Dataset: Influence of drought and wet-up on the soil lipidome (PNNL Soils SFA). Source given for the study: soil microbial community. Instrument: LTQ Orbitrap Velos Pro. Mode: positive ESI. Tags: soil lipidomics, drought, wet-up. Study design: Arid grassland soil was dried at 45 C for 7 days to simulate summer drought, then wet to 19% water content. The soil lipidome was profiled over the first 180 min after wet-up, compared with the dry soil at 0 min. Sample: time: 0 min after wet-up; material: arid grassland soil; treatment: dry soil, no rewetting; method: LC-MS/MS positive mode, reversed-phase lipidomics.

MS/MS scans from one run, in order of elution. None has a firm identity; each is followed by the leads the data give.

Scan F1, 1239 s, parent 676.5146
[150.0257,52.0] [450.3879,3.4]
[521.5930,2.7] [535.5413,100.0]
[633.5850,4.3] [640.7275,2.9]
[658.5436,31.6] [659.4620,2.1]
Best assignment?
Reads as inorganic or metal-containing ion. A better scan would help confirm this. (p = 0.78)

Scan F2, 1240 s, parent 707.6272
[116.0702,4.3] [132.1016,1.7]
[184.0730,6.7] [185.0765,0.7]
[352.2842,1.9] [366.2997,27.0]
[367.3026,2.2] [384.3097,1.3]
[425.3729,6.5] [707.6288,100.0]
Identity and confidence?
Small ions: 132.1016 C6H14NO2+, 116.0702 C5H10NO2+. Ranked ion formulas (unconfirmed): C43H83N2O5+, score 0.50.

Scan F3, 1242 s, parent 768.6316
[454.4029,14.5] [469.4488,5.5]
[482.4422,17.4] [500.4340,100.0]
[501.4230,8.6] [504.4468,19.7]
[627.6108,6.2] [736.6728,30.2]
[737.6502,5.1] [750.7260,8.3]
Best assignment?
Tentative composition C45H86NO8+. A better scan would help confirm this.

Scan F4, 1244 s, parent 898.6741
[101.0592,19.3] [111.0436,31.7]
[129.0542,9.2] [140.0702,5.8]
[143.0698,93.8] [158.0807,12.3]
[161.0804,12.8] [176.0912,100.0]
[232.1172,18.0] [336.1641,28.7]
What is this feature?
Small ions: 158.0807 C7H12NO3+, 143.0698 C7H11O3+, 140.0702 C7H10NO2+, 129.0542 C6H9O3+, 111.0436 C6H7O2+.

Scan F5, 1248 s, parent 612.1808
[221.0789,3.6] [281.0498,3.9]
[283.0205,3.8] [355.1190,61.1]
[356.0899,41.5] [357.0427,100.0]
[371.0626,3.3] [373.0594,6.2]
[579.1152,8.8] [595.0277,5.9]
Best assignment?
Reads as siloxane background ion. A better scan would help confirm this. (p = 0.93)

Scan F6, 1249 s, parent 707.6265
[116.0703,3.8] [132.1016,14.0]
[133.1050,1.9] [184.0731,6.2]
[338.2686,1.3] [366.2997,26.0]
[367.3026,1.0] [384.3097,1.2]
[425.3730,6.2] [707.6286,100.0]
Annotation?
Ranked ion formulas (unconfirmed): C43H83N2O5+, score 0.64. Assuming C43H83N2O5+: fragments: 425.3730 C25H49N2O3+, 384.3097 C22H42NO4+, 366.2997 C22H40NO3+, 338.2686 C20H36NO3+, 132.1016 C6H14NO2+, 116.0703 C5H10NO2+.

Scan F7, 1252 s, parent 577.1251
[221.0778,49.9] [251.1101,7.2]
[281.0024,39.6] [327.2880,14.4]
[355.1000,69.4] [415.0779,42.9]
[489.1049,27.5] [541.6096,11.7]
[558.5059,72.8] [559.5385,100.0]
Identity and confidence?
Reads as siloxane background ion. A better scan would help confirm this. (p = 0.93)

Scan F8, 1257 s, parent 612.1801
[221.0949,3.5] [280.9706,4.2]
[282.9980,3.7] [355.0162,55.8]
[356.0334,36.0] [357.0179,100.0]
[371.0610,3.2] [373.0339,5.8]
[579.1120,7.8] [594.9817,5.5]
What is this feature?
Reads as siloxane background ion. A better scan would help confirm this. (p = 0.93)
